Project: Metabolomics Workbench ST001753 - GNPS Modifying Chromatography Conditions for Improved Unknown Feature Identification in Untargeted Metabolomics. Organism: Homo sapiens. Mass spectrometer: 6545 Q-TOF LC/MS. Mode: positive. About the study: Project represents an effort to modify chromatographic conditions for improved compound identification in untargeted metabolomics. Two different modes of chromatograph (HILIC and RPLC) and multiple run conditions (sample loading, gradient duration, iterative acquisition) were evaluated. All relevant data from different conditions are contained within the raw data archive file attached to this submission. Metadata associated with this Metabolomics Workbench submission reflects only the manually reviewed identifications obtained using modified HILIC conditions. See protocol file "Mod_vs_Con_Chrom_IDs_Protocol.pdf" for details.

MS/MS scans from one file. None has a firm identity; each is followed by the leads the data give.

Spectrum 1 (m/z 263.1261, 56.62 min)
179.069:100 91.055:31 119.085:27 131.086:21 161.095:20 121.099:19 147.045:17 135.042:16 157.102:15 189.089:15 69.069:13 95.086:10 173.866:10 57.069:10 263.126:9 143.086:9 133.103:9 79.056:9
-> Small ions: 143.086 C11H11+, 131.086 C10H11+, 95.086 C7H11+, 91.055 C7H7+, 69.069 C5H9+, 57.069 C4H9+. Possible markers: 91.055 (benzyl or tropylium). Ranked ion formulas (unconfirmed): C15H19O4+ (75% of fragment height).

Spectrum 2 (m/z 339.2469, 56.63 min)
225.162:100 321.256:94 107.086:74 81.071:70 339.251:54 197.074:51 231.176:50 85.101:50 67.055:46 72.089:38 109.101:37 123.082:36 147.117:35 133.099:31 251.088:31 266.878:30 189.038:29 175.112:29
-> Small ions: 147.117 C11H15+, 109.101 C8H13+, 107.086 C8H11+, 85.101 C6H13+, 81.071 C6H9+.

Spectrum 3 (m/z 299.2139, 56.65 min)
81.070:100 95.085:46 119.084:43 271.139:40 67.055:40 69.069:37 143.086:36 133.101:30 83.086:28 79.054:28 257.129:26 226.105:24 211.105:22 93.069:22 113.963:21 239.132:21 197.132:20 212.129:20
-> Small ions: 143.086 C11H11+, 133.101 C10H13+, 95.085 C7H11+, 83.086 C6H11+, 81.070 C6H9+, 79.054 C6H7+, 69.069 C5H9+, 67.055 C5H7+.

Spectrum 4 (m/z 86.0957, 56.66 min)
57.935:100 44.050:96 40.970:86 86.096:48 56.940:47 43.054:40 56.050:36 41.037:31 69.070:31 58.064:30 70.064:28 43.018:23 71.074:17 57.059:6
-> Precursor loses C2H4 to 58.064, C2H7N to 41.037. Small ions: 69.070 C5H9+, 58.064 C3H8N+, 56.050 C3H6N+, 44.050 C2H6N+, 43.054 C3H7+.

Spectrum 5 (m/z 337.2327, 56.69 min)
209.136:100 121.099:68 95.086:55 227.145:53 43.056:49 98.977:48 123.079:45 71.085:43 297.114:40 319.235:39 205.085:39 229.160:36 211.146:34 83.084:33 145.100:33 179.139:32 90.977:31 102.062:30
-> Small ions: 95.086 C7H11+, 71.085 C5H11+.

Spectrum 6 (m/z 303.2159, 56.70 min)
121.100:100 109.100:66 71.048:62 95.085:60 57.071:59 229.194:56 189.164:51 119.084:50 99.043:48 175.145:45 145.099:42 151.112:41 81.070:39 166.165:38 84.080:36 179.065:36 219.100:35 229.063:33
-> Small ions: 95.085 C7H11+, 84.080 C5H10N+, 81.070 C6H9+, 57.071 C4H9+. Possible markers: 84.080 (lysine or pipecolate immonium).

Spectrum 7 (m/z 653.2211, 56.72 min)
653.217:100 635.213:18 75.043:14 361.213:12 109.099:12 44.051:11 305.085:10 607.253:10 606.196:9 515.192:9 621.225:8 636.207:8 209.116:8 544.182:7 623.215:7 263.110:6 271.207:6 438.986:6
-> Ion formula probably C32H38NaO13+.
Annotated peaks: 653.217 precursor | 635.213 C32H36NaO12+ (H2O lost) | 515.192 C27H31O10+ (C5H7NaO3 lost) | 361.213 C23H30NaO2+ | 271.207 C19H27O+ | 263.110 C9H20NaO7+ | 75.043 C3H7O2+

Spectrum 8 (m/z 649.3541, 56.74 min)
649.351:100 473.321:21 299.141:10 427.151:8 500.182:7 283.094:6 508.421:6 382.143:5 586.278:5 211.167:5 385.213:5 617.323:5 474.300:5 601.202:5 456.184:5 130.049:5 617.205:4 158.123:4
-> Precursor loses CH4O to 617.323, C6H8O6 to 473.321.

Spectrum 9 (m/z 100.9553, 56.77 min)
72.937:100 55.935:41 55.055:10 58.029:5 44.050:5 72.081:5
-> Reads as inorganic or metal-containing ion.

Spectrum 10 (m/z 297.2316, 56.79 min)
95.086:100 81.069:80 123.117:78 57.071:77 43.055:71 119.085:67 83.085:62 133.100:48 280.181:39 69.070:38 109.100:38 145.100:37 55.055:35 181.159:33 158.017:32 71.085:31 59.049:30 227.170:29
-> Small ions: 123.117 C9H15+, 119.085 C9H11+, 95.086 C7H11+, 83.085 C6H11+, 71.085 C5H11+, 69.070 C5H9+, 59.049 C3H7O+, 57.071 C4H9+, 55.055 C4H7+, 43.055 C3H7+.

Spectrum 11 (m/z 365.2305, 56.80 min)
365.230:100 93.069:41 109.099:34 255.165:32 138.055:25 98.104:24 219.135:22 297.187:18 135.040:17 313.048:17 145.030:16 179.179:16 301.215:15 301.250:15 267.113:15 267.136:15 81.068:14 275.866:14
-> Precursor loses CH2O2 + H2O to 301.215. Small ions: 93.069 C7H9+.

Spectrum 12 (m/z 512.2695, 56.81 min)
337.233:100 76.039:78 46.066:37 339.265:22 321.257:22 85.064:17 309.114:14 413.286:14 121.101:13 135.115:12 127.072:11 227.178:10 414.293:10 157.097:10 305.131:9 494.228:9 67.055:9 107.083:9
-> Precursor loses H3PO4 to 414.293. Small ions: 121.101 C9H13+, 76.039 C2H6NO2+, 67.055 C5H7+.

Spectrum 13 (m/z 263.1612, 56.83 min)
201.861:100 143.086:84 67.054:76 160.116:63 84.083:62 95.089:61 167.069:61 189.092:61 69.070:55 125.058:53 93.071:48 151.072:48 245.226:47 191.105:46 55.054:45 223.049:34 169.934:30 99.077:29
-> Ion formula probably C14H24NaO3+. The call may need more than this one scan.
Annotated peaks: 191.105 C10H16NaO2+ (C4H8O lost) | 167.069 C7H12NaO3+ (C7H12 lost) | 151.072 C7H12NaO2+ (C7H12O lost) | 143.086 C11H11+ (C3H13NaO3 lost) | 125.058 C5H10NaO2+ (C9H14O lost) | 93.071 C7H9+ (C7H15NaO3 lost) | 69.070 C5H9+ (C9H15NaO3 lost) | 67.054 C5H7+ (C9H17NaO3 lost) | 55.054 C4H7+

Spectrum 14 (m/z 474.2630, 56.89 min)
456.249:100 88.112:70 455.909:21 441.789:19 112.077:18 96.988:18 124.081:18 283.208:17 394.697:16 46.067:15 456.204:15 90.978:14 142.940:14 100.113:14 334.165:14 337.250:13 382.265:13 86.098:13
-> Small ions: 100.113 C6H14N+, 88.112 C5H14N+.

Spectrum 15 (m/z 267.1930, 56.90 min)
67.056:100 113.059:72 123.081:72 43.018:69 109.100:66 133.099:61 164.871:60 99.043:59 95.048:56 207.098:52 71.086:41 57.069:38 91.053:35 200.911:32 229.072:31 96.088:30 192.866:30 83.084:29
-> Ion formula probably C14H28NaO3+.
Annotated peaks: 123.081 C8H11O+ (C6H17NaO2 lost) | 113.059 C6H9O2+ (C8H19NaO lost) | 95.048 C6H7O+ (C8H21NaO2 lost) | 91.053 C7H7+ (C7H21NaO3 lost) | 83.084 C6H11+ (C8H17NaO3 lost) | 71.086 C5H11+ (C9H17NaO3 lost) | 57.069 C4H9+ | 43.018 C2H3O+
Ranked candidates for C14H28O3 [M+Na]+: hydroxytetradecanoate, CCCCCCCCCCCC(O)CC(=O)O: 21% | 2-hydroxymyristate, CCCCCCCCCCCCC(O)C(=O)O: 7% | not listed: 72%
